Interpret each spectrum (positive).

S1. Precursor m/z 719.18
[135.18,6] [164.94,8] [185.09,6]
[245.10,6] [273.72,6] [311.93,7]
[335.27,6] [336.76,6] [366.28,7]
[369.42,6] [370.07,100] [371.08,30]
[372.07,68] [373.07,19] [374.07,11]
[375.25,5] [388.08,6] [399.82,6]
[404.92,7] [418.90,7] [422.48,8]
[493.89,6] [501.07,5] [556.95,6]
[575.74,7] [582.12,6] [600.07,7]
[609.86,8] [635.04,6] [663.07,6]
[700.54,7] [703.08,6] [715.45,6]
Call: Best ion formula, uncertain: C31H36NaO18+. Elutes at 313 s.

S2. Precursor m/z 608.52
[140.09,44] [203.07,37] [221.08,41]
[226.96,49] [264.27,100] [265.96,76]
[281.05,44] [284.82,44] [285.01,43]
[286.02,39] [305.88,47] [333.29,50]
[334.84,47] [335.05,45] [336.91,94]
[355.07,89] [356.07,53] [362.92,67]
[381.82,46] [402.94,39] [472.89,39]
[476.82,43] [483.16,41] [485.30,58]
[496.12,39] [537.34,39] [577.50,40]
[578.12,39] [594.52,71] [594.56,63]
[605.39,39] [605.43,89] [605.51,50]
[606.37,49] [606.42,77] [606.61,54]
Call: Best ion formula, uncertain: C35H71NNaO5+. This ion alone may not settle the call. Elutes at 723 s.

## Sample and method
Study organism: Homo sapiens
Instrument: maXis
Preparation in this study: Samples extracted with ethyl acetate or methanol; analysed by LC-MS/MS on a maXis qTOF instrument.
Study design: Tandem MS dataset of lung samples from cystic fibrosis patients, extracted with ethyl acetate or methanol. The design compares the two extraction solvents across samples.
Clinical group: cystic fibrosis
Extract: ethyl acetate
Dataset: Lung cysticFibrosis tandemMS
